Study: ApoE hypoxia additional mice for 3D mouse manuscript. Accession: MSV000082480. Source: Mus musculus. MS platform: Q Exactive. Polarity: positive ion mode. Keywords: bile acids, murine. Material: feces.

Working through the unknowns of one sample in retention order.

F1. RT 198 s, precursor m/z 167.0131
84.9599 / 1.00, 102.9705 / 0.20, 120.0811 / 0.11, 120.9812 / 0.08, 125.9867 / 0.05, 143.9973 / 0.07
Probably not a sample metabolite as such: calcium adduct ion, CaC5H7N2O2+. Estimated probability 0.86.

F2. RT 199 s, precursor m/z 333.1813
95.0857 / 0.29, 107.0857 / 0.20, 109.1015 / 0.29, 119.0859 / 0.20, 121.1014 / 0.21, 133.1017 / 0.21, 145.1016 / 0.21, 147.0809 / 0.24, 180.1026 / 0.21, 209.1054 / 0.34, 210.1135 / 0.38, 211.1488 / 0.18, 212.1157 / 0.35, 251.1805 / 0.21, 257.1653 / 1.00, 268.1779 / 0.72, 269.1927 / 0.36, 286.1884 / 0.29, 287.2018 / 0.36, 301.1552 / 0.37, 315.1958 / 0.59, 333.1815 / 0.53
Best ion formula, uncertain: C18H25N2O4+. This scan alone may not settle the call. Estimated probability 0.75.
Annotated peaks: m/z 95.0857 C7H11+; m/z 107.0857 C8H11+; m/z 109.1015 C8H13+; m/z 119.0859 C9H11+; m/z 121.1014 C9H13+; m/z 133.1017 C10H13+; m/z 145.1016 C11H13+ loss of C7H12N2O4; m/z 147.0809 C10H11O+ loss of C8H14N2O3; m/z 180.1026 C10H14NO2+ loss of C8H11NO2; m/z 209.1054 C11H15NO3+•; m/z 210.1135 C11H16NO3+ loss of C7H9NO; m/z 211.1488 C16H19+ loss of C2H6N2O4; m/z 212.1157 C10H16N2O3+•; m/z 257.1653 C16H21N2O+ loss of C2H4O3; m/z 301.1552 C17H21N2O3+ loss of CH4O; m/z 333.1815 C18H25N2O4+ precursor

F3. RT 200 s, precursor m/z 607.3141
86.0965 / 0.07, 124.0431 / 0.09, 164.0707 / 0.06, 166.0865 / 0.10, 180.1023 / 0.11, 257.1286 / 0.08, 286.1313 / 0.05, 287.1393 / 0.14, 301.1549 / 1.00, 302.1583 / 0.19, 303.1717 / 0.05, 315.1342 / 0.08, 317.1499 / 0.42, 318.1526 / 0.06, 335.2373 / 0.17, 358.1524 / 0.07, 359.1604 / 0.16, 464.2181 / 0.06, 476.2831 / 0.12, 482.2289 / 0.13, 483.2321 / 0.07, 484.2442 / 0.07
Best ion formula, uncertain: C33H43N4O7+. Class: Tetrapyrroles and derivatives. Estimated probability 0.76.
Annotated peaks: m/z 86.0965 C5H12N+; m/z 164.0707 C9H10NO2+; m/z 166.0865 C9H12NO2+; m/z 180.1023 C10H14NO2+; m/z 257.1286 C15H17N2O2+; m/z 287.1393 C16H19N2O3+; m/z 301.1549 C17H21N2O3+; m/z 303.1717 C17H23N2O3+; m/z 315.1342 C17H19N2O4+; m/z 317.1499 C17H21N2O4+; m/z 335.2373 C24H31O+; m/z 359.1604 C19H23N2O5+; m/z 464.2181 C26H30N3O5+ loss of C7H13NO2; m/z 482.2289 C26H32N3O6+ loss of C7H11NO; m/z 484.2442 C26H34N3O6+ loss of C7H9NO

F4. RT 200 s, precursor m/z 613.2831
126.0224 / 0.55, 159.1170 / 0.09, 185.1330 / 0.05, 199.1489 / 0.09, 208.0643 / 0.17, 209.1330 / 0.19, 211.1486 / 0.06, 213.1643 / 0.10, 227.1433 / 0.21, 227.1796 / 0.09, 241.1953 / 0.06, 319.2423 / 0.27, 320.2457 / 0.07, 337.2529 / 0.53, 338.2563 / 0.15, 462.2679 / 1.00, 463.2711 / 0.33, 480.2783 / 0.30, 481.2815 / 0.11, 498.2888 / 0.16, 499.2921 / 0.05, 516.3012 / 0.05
Tentatively 3-Sulfocholyltaurine, CC(CCC(=O)NCCS(=O)(=O)O)C1CCC2C3C(O)CC4CC(OS(=O)(=O)O)CCC4(C)C3CC(O)C12C or a related isomer (C26H45NO10S2, [M+NH4]+). Estimated probability 0.52.
Annotated peaks: m/z 126.0224 C2H8NO3S+; m/z 159.1170 C12H15+; m/z 185.1330 C14H17+; m/z 199.1489 C15H19+; m/z 208.0643 C7H14NO4S+; m/z 211.1486 C16H19+; m/z 213.1643 C16H21+; m/z 227.1433 C16H19O+; m/z 227.1796 C17H23+; m/z 241.1953 C18H25+; m/z 516.3012 C26H46NO7S+ loss of H3NO3S
Possible structures for C26H45NO10S2 [M+NH4]+ (probability): 3-Sulfocholyltaurine, CC(CCC(=O)NCCS(=O)(=O)O)C1CCC2C3C(O)CC4CC(OS(=O)(=O)O)CCC4(C)C3CC(O)C12C: 28%; CC(CCC(=O)NCCS(=O)(=O)O)C1CCC2C3C(OS(=O)(=O)O)CC4CC(O)CCC4(C)C3CC(O)C12C: 14%; CC(CCC(=O)NCCS(=O)(=O)O)C1CCC2C3C(O)CC4CC(O)CCC4(C)C3CC(OS(=O)(=O)O)C12C (in silico): 3%; not listed: 55%

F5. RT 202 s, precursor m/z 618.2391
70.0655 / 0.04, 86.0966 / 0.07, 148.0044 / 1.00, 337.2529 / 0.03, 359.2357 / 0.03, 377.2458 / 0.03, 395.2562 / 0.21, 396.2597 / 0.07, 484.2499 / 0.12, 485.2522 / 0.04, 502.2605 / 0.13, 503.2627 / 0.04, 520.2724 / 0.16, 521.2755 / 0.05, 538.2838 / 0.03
Tentatively 3-Sulfocholyltaurine, CC(CCC(=O)NCCS(=O)(=O)O)C1CCC2C3C(O)CC4CC(OS(=O)(=O)O)CCC4(C)C3CC(O)C12C or a related isomer (C26H45NO10S2, [M+Na]+). Estimated probability 0.52.
Annotated peaks: m/z 86.0966 C5H12N+; m/z 148.0044 C2H7NNaO3S+; m/z 520.2724 C26H43NNaO6S+ loss of H2O4S
Possible structures for C26H45NO10S2 [M+Na]+ (probability): 3-Sulfocholyltaurine, CC(CCC(=O)NCCS(=O)(=O)O)C1CCC2C3C(O)CC4CC(OS(=O)(=O)O)CCC4(C)C3CC(O)C12C: 14%; CC(CCC(=O)NCCS(=O)(=O)O)C1CCC2C3C(OS(=O)(=O)O)CC4CC(O)CCC4(C)C3CC(O)C12C: 9%; CC(CCC(=O)NCCS(=O)(=O)O)C1CCC2C3C(OS(=O)(=O)O)C(O)C4CC(O)CCC4(C)C3CCC12C: 7%; not listed: 70%

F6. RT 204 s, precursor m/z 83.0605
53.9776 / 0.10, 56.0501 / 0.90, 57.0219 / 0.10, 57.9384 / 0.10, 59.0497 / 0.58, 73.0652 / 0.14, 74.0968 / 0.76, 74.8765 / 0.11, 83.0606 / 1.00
Tentatively Fomepizole, Cc1cn[nH]c1 (C4H6N2, [M+H]+).

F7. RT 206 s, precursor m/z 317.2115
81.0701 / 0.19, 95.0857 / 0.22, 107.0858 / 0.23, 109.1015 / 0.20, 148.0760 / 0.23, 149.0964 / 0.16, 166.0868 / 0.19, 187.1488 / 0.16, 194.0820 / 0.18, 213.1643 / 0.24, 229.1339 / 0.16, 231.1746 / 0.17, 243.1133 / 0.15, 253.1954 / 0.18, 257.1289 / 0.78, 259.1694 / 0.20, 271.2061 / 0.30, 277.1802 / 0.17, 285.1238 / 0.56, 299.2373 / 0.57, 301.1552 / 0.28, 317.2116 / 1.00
Best ion formula, uncertain: C20H29O3+. Estimated probability 0.70.
Annotated peaks: m/z 81.0701 C6H9+; m/z 95.0857 C7H11+; m/z 107.0858 C8H11+; m/z 109.1015 C8H13+; m/z 149.0964 C10H13O+ loss of C10H16O2; m/z 187.1488 C14H19+ loss of C6H10O3; m/z 213.1643 C16H21+ loss of C4H8O3; m/z 231.1746 C16H23O+ loss of C4H6O2; m/z 253.1954 C19H25+ loss of CH2O2 + H2O; m/z 259.1694 C17H23O2+ loss of C3H6O; m/z 271.2061 C19H27O+ loss of CH2O2; m/z 277.1802 C17H25O3+ loss of C3H4; m/z 317.2116 C20H29O3+ precursor

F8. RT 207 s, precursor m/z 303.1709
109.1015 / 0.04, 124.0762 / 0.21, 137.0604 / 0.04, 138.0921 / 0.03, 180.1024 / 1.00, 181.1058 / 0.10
Best ion formula, uncertain: C17H23N2O3+. Estimated probability 0.53.
Annotated peaks: m/z 124.0762 C7H10NO+ loss of C10H13NO2; m/z 137.0604 C8H9O2+ loss of C9H14N2O; m/z 180.1024 C10H14NO2+ loss of C7H9NO
